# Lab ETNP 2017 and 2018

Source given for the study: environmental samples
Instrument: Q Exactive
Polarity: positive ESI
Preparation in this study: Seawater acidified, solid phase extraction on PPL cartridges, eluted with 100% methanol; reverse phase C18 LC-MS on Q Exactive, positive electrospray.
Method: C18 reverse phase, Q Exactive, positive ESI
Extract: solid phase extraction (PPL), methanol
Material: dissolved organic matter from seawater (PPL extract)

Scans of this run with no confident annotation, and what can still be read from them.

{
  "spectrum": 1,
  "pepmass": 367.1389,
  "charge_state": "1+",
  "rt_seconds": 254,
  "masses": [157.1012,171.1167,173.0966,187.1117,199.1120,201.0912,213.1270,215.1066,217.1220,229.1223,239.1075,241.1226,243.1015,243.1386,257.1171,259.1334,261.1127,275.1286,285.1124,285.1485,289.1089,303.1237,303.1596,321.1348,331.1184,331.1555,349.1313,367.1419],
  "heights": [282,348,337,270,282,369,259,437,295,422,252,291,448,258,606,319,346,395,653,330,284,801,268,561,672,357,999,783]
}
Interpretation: Mass differences fit 2 H2O to 331.1184, CH2O2 to 321.1348, CH2O2 + H2O to 303.1237. Small ions: 171.1167 C13H15+, 157.1012 C12H13+.

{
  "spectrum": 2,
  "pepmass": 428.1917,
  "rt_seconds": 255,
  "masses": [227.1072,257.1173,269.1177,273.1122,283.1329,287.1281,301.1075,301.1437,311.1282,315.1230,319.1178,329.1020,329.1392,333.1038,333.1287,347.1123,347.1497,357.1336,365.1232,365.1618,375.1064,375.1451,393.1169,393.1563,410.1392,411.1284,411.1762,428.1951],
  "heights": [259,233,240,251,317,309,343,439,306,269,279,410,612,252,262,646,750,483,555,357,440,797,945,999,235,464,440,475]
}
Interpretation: Ion C20H30NO9+, likely [M+NH4]+ of C20H26O9; structure open.
Peak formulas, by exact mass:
- 227.1072 C15H15O2+
- 269.1177 C17H17O3+ loss of C3H13NO6
- 283.1329 C18H19O3+ loss of C2H11NO6
- 287.1281 C17H19O4+ loss of C3H11NO5
- 301.1075 C17H17O5+ loss of C3H13NO4
- 301.1437 C18H21O4+ loss of C2H9NO5
- 311.1282 C19H19O4+ loss of CH11NO5
- 315.1230 C18H19O5+ loss of C2H11NO4
- 319.1178 C17H19O6+ loss of C3H11NO3
- 329.1020 C18H17O6+ loss of C2H13NO3
- 329.1392 C19H21O5+ loss of CH9NO4
- 347.1123 C18H19O7+ loss of C2H11NO2
- 347.1497 C19H23O6+ loss of CH7NO3
- 357.1336 C20H21O6+ loss of H9NO3
- 365.1232 C18H21O8+ loss of C2H9NO
- 375.1451 C20H23O7+ loss of 2 H2O + NH3
- 428.1951 C20H30NO9+ precursor

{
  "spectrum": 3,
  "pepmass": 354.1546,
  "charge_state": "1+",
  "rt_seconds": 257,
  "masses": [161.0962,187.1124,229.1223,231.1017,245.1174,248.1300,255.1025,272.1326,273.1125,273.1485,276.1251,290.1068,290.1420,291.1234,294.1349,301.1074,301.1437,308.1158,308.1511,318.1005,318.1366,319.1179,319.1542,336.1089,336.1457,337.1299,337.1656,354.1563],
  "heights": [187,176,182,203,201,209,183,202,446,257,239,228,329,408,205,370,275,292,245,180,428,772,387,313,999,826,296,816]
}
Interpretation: Composition C17H24NO7+; not identified further.

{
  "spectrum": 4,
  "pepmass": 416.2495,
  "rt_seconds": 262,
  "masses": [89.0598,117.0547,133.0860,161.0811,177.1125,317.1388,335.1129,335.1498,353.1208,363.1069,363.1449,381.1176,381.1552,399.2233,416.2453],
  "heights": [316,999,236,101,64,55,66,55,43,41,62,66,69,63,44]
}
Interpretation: Tentatively COC(=O)COCCOCCOCCOCCOCCOCCOCCO or a related isomer (C17H34O10, [M+NH4]+). Likely class: Carboxylic acids and derivatives.
Ranked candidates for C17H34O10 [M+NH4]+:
- COC(=O)COCCOCCOCCOCCOCCOCCOCCO 38%
- not listed 62%
Peak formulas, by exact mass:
- 89.0598 C4H9O2+
- 117.0547 C5H9O3+
- 133.0860 C6H13O3+
- 161.0811 C7H13O4+
- 177.1125 C8H17O4+
- 399.2233 C17H35O10+ loss of NH3
- 416.2453 C17H38NO10+ precursor

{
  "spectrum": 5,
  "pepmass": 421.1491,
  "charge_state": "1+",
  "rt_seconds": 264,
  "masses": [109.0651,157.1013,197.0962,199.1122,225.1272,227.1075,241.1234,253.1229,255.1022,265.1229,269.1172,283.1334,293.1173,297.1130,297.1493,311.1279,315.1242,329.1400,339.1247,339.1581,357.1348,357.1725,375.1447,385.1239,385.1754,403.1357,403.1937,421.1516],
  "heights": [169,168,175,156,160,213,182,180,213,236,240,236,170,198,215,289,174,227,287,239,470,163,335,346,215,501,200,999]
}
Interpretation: Composition C21H25O9+; not identified further.
Peak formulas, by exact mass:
- 109.0651 C7H9O+
- 157.1013 C12H13+
- 197.0962 C14H13O+
- 199.1122 C14H15O+
- 225.1272 C16H17O+ loss of C5H8O8
- 227.1075 C15H15O2+ loss of C6H10O7
- 241.1234 C16H17O2+ loss of C5H8O7
- 253.1229 C17H17O2+ loss of C4H8O7
- 255.1022 C16H15O3+ loss of C5H10O6
- 265.1229 C18H17O2+ loss of C3H8O7
- 269.1172 C17H17O3+ loss of C4H8O6
- 283.1334 C18H19O3+ loss of C3H6O6
- 293.1173 C19H17O3+ loss of C2H8O6
- 297.1130 C18H17O4+ loss of C3H8O5
- 297.1493 C19H21O3+ loss of C2H4O6
- 311.1279 C19H19O4+ loss of C2H6O5
- 357.1348 C20H21O6+ loss of CH2O2 + H2O
- 375.1447 C20H23O7+ loss of CH2O2
- 421.1516 C21H25O9+ precursor

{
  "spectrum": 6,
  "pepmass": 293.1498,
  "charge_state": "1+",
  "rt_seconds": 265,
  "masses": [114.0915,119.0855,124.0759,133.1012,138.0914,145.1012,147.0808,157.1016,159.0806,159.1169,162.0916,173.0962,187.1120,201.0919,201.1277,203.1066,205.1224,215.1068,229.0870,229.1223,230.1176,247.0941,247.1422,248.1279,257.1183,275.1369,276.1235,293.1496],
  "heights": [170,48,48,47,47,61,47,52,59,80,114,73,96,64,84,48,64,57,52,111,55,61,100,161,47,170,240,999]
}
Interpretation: Best ion formula, uncertain: C15H21N2O4+.
Peak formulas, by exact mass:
- 114.0915 C6H12NO+ loss of C9H9NO3
- 119.0855 C9H11+ loss of C6H10N2O4
- 124.0759 C7H10NO+ loss of C8H11NO3
- 133.1012 C10H13+ loss of C5H8N2O4
- 138.0914 C8H12NO+ loss of C7H9NO3
- 145.1012 C11H13+ loss of C4H8N2O4
- 147.0808 C10H11O+ loss of C5H10N2O3
- 157.1016 C12H13+ loss of C3H8N2O4
- 159.0806 C11H11O+ loss of C4H10N2O3
- 159.1169 C12H15+ loss of C3H6N2O4
- 162.0916 C10H12NO+ loss of C5H9NO3
- 173.0962 C12H13O+ loss of C3H8N2O3
- 187.1120 C13H15O+ loss of C2H6N2O3
- 201.0919 C13H13O2+ loss of C2H8N2O2
- 201.1277 C14H17O+ loss of CH4N2O3
- 203.1066 C13H15O2+ loss of C2H6N2O2
- 205.1224 C13H17O2+ loss of C2H4N2O2
- 215.1068 C14H15O2+ loss of CH6N2O2
- 229.0870 C14H13O3+ loss of CH8N2O
- 230.1176 C14H16NO2+ loss of CH5NO2
- 248.1279 C14H18NO3+ loss of CH3NO
- 276.1235 C15H18NO4+ loss of NH3
- 293.1496 C15H21N2O4+ precursor

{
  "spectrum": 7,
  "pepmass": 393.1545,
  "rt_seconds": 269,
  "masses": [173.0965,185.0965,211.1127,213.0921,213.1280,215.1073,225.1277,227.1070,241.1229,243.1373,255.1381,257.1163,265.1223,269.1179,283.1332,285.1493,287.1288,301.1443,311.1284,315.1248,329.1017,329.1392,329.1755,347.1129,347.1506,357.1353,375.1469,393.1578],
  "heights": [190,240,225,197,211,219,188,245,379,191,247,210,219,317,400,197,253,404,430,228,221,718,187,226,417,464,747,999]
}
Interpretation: Mass differences fit C2H6O to 347.1129, CH2O2 + H2O to 329.1392, C6H12O6 to 213.0921.

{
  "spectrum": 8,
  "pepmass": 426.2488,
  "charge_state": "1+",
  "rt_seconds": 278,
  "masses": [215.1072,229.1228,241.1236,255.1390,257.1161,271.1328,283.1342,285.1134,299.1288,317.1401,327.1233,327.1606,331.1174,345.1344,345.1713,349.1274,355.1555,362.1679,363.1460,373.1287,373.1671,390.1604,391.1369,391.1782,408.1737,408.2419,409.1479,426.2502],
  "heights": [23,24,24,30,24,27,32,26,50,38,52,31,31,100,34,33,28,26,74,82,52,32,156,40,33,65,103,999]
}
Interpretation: No confident match or formula.

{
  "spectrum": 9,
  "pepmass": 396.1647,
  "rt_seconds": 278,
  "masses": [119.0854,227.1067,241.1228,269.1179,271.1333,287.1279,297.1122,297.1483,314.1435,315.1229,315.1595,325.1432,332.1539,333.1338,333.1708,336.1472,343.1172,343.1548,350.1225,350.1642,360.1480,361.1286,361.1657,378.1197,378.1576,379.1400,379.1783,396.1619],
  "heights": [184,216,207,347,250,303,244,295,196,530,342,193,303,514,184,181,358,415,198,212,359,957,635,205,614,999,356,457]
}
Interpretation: Ion C19H26NO8+, likely [M+NH4]+ of C19H22O8; structure open.
Peak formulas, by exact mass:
- 119.0854 C9H11+
- 227.1067 C15H15O2+ loss of C4H11NO6
- 241.1228 C16H17O2+ loss of C3H9NO6
- 269.1179 C17H17O3+ loss of C2H9NO5
- 271.1333 C17H19O3+ loss of C2H7NO5
- 287.1279 C17H19O4+ loss of C2H7NO4
- 297.1122 C18H17O4+ loss of CH9NO4
- 315.1229 C18H19O5+ loss of CH7NO3
- 333.1338 C18H21O6+ loss of CH5NO2
- 343.1172 C19H19O6+ loss of 2 H2O + NH3
- 361.1286 C19H21O7+ loss of H2O + NH3
- 379.1400 C19H23O8+ loss of NH3
- 396.1619 C19H26NO8+ precursor

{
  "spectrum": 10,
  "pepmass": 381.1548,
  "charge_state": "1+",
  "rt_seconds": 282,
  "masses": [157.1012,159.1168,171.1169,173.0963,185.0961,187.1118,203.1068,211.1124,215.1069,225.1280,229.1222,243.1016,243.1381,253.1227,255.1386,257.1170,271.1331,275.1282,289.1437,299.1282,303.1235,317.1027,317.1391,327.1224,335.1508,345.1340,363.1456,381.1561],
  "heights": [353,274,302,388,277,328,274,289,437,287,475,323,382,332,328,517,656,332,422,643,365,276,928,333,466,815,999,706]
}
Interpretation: Ion C19H25O8+, likely [M+H]+ of C19H24O8; structure open.
Peak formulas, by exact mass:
- 157.1012 C12H13+
- 159.1168 C12H15+
- 171.1169 C13H15+
- 173.0963 C12H13O+
- 185.0961 C13H13O+ loss of C6H12O7
- 187.1118 C13H15O+ loss of C6H10O7
- 203.1068 C13H15O2+ loss of C6H10O6
- 211.1124 C15H15O+ loss of C4H10O7
- 215.1069 C14H15O2+ loss of C5H10O6
- 225.1280 C16H17O+ loss of C3H8O7
- 229.1222 C15H17O2+ loss of C4H8O6
- 243.1016 C15H15O3+ loss of C4H10O5
- 243.1381 C16H19O2+ loss of C3H6O6
- 253.1227 C17H17O2+ loss of C2H8O6
- 255.1386 C17H19O2+ loss of C2H6O6
- 257.1170 C16H17O3+ loss of C3H8O5
- 271.1331 C17H19O3+ loss of C2H6O5
- 275.1282 C16H19O4+ loss of C3H6O4
- 289.1437 C17H21O4+ loss of C2H4O4
- 299.1282 C18H19O4+ loss of CH6O4
- 303.1235 C17H19O5+ loss of C2H6O3
- 317.1027 C17H17O6+ loss of C2H8O2
- 317.1391 C18H21O5+ loss of CH2O2 + H2O
- 327.1224 C19H19O5+ loss of 3 H2O
- 345.1340 C19H21O6+ loss of 2 H2O
- 381.1561 C19H25O8+ precursor

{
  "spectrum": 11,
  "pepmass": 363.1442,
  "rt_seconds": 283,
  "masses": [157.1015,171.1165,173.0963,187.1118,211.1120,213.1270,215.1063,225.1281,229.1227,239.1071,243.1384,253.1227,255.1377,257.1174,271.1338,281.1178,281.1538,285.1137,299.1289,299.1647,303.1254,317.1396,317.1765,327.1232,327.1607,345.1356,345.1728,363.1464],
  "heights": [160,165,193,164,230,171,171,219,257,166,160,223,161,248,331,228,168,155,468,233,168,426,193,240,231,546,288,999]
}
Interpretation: Mass differences fit 2 H2O to 327.1232, CH2O2 to 317.1396, CH2O2 + H2O to 299.1289, C6H8O6 to 187.1118. Small ions: 171.1165 C13H15+, 157.1015 C12H13+.

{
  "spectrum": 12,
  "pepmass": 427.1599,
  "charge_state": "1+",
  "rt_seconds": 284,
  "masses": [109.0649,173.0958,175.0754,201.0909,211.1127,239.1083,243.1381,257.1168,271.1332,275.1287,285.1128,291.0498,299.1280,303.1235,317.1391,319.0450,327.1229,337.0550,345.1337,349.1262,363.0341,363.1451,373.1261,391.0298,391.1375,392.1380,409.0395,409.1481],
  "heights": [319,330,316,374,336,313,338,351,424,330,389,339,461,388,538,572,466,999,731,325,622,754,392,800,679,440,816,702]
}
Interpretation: Ion C20H27O10+, likely [M+H]+ of C20H26O10; structure open. A better scan would help confirm this.
Peak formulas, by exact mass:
- 109.0649 C7H9O+
- 173.0958 C12H13O+
- 175.0754 C11H11O2+
- 201.0909 C13H13O2+
- 211.1127 C15H15O+
- 243.1381 C16H19O2+ loss of C4H8O8
- 257.1168 C16H17O3+ loss of C4H10O7
- 271.1332 C17H19O3+ loss of C3H8O7
- 275.1287 C16H19O4+ loss of C4H8O6
- 285.1128 C17H17O4+ loss of C3H10O6
- 299.1280 C18H19O4+ loss of C2H8O6
- 303.1235 C17H19O5+ loss of C3H8O5
- 317.1391 C18H21O5+ loss of C2H6O5
- 327.1229 C19H19O5+ loss of CH8O5
- 345.1337 C19H21O6+ loss of CH6O4
- 363.1451 C19H23O7+ loss of CH2O2 + H2O

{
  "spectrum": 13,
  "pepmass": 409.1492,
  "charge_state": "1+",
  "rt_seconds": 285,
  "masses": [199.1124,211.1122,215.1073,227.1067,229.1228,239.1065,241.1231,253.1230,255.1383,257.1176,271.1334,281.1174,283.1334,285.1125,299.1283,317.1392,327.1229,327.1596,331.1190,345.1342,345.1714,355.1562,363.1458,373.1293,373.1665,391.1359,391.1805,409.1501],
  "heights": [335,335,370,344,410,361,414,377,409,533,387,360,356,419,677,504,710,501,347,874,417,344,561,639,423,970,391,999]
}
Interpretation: Composition C20H25O9+; not identified further.
Peak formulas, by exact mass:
- 199.1124 C14H15O+
- 211.1122 C15H15O+ loss of C5H10O8
- 215.1073 C14H15O2+ loss of C6H10O7
- 227.1067 C15H15O2+ loss of C5H10O7
- 229.1228 C15H17O2+ loss of C5H8O7
- 239.1065 C16H15O2+ loss of C4H10O7
- 241.1231 C16H17O2+ loss of C4H8O7
- 253.1230 C17H17O2+ loss of C3H8O7
- 255.1383 C17H19O2+ loss of C3H6O7
- 257.1176 C16H17O3+ loss of C4H8O6
- 271.1334 C17H19O3+ loss of C3H6O6
- 281.1174 C18H17O3+ loss of C2H8O6
- 283.1334 C18H19O3+ loss of C2H6O6
- 285.1125 C17H17O4+ loss of C3H8O5
- 299.1283 C18H19O4+ loss of C2H6O5
- 317.1392 C18H21O5+ loss of C2H4O4
- 327.1229 C19H19O5+ loss of CH6O4
- 331.1190 C18H19O6+ loss of C2H6O3
- 345.1342 C19H21O6+ loss of CH2O2 + H2O
- 373.1293 C20H21O7+ loss of 2 H2O
- 409.1501 C20H25O9+ precursor

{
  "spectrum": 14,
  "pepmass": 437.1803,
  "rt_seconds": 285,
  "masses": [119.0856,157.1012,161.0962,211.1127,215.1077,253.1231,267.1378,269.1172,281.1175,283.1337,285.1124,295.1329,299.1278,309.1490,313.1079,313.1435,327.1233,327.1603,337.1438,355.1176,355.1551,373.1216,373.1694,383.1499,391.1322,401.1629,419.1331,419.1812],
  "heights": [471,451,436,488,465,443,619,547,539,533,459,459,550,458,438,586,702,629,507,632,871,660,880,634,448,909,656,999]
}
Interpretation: Ion C22H29O9+, likely [M+H]+ of C22H28O9; structure open.
Peak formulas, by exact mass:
- 119.0856 C9H11+
- 157.1012 C12H13+
- 161.0962 C11H13O+
- 211.1127 C15H15O+
- 215.1077 C14H15O2+
- 253.1231 C17H17O2+ loss of C5H12O7
- 267.1378 C18H19O2+ loss of C4H10O7
- 269.1172 C17H17O3+ loss of C5H12O6
- 283.1337 C18H19O3+ loss of C4H10O6
- 285.1124 C17H17O4+ loss of C5H12O5
- 295.1329 C19H19O3+ loss of C3H10O6
- 299.1278 C18H19O4+ loss of C4H10O5
- 309.1490 C20H21O3+ loss of C2H8O6
- 313.1435 C19H21O4+ loss of C3H8O5
- 327.1233 C19H19O5+ loss of C3H10O4
- 327.1603 C20H23O4+ loss of C2H6O5
- 337.1438 C21H21O4+ loss of CH8O5
- 355.1176 C20H19O6+ loss of C2H10O3
- 355.1551 C21H23O5+ loss of CH6O4
- 383.1499 C22H23O6+ loss of 3 H2O

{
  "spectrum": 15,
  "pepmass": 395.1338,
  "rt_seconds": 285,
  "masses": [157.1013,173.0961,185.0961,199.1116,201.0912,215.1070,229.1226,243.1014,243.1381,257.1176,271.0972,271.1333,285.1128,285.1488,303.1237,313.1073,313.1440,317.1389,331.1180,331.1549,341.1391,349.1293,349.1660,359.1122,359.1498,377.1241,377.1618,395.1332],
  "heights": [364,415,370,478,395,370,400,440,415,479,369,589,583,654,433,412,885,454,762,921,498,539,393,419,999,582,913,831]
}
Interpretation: Ion C19H23O9+, likely [M+H]+ of C19H22O9; structure open.
Peak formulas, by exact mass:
- 157.1013 C12H13+
- 173.0961 C12H13O+
- 185.0961 C13H13O+
- 199.1116 C14H15O+ loss of C5H8O8
- 201.0912 C13H13O2+ loss of C6H10O7
- 215.1070 C14H15O2+ loss of C5H8O7
- 229.1226 C15H17O2+ loss of C4H6O7
- 243.1014 C15H15O3+ loss of C4H8O6
- 243.1381 C16H19O2+ loss of C3H4O7
- 257.1176 C16H17O3+ loss of C3H6O6
- 271.0972 C16H15O4+ loss of C3H8O5
- 271.1333 C17H19O3+ loss of C2H4O6
- 285.1128 C17H17O4+ loss of C2H6O5
- 303.1237 C17H19O5+ loss of C2H4O4
- 313.1073 C18H17O5+ loss of CH6O4
- 317.1389 C18H21O5+ loss of CH2O4
- 331.1180 C18H19O6+ loss of CH2O2 + H2O
- 349.1293 C18H21O7+ loss of CH2O2
- 359.1122 C19H19O7+ loss of 2 H2O
- 377.1241 C19H21O8+ loss of H2O
- 395.1332 C19H23O9+ precursor

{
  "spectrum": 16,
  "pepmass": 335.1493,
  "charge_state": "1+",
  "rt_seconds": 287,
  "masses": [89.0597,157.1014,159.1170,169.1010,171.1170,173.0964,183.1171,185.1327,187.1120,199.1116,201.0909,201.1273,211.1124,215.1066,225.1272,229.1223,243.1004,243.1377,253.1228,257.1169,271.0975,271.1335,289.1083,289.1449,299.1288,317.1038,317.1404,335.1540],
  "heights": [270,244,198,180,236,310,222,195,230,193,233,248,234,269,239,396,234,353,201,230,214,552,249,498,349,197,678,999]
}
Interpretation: Mass differences fit 2 H2O to 299.1288, CH2O2 to 289.1449, CH2O2 + H2O to 271.1335, C6H10O5 to 173.0964. Small ions: 171.1170 C13H15+, 169.1010 C13H13+, 159.1170 C12H15+, 157.1014 C12H13+, 89.0597 C4H9O2+. Possible markers: 89.0597 (polyethylene glycol unit).

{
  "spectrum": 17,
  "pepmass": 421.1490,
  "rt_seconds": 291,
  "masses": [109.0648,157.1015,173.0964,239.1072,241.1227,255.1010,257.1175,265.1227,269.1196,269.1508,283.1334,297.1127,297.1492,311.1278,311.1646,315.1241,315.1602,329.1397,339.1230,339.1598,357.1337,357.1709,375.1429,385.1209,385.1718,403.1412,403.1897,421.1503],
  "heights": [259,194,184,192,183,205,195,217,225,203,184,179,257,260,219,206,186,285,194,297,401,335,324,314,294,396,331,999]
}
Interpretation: Composition C21H25O9+; not identified further. A better scan would help confirm this.
Peak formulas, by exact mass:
- 109.0648 C7H9O+
- 157.1015 C12H13+
- 173.0964 C12H13O+
- 239.1072 C16H15O2+ loss of C5H10O7
- 241.1227 C16H17O2+ loss of C5H8O7
- 255.1010 C16H15O3+ loss of C5H10O6
- 257.1175 C16H17O3+ loss of C5H8O6
- 265.1227 C18H17O2+ loss of C3H8O7
- 283.1334 C18H19O3+ loss of C3H6O6
- 297.1127 C18H17O4+ loss of C3H8O5
- 297.1492 C19H21O3+ loss of C2H4O6
- 311.1278 C19H19O4+ loss of C2H6O5
- 315.1241 C18H19O5+ loss of C3H6O4
- 315.1602 C19H23O4+ loss of C2H2O5
- 329.1397 C19H21O5+ loss of C2H4O4
- 339.1230 C20H19O5+ loss of CH6O4
- 357.1337 C20H21O6+ loss of CH2O2 + H2O
- 375.1429 C20H23O7+ loss of CH2O2
- 421.1503 C21H25O9+ precursor

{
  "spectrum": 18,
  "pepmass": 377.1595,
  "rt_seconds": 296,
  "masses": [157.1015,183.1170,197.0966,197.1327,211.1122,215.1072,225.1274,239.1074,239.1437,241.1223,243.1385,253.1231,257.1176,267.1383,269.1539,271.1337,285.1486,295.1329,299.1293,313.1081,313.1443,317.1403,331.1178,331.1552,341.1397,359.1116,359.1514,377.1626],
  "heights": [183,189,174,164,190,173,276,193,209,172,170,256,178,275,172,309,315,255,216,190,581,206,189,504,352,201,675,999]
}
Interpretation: Mass differences fit 2 H2O to 341.1397, CH2O2 to 331.1552, C2H6O to 331.1178, CH2O2 + H2O to 313.1443. Small ions: 157.1015 C12H13+.

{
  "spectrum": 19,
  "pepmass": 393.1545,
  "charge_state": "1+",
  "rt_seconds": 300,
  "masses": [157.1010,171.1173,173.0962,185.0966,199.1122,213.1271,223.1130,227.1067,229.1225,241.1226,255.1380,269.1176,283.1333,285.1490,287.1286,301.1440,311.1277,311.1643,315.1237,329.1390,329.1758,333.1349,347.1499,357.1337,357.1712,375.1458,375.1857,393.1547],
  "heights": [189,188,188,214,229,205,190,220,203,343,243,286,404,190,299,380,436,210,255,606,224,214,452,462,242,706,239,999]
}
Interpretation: Composition C20H25O8+; not identified further.
Peak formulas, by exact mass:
- 157.1010 C12H13+
- 171.1173 C13H15+
- 173.0962 C12H13O+
- 185.0966 C13H13O+
- 199.1122 C14H15O+ loss of C6H10O7
- 213.1271 C15H17O+ loss of C5H8O7
- 227.1067 C15H15O2+ loss of C5H10O6
- 229.1225 C15H17O2+ loss of C5H8O6
- 241.1226 C16H17O2+ loss of C4H8O6
- 255.1380 C17H19O2+ loss of C3H6O6
- 269.1176 C17H17O3+ loss of C3H8O5
- 283.1333 C18H19O3+ loss of C2H6O5
- 285.1490 C18H21O3+ loss of C2H4O5
- 287.1286 C17H19O4+ loss of C3H6O4
- 301.1440 C18H21O4+ loss of C2H4O4
- 311.1277 C19H19O4+ loss of CH6O4
- 315.1237 C18H19O5+ loss of C2H6O3
- 329.1390 C19H21O5+ loss of CH2O2 + H2O
- 347.1499 C19H23O6+ loss of CH2O2
- 357.1337 C20H21O6+ loss of 2 H2O
- 393.1547 C20H25O8+ precursor
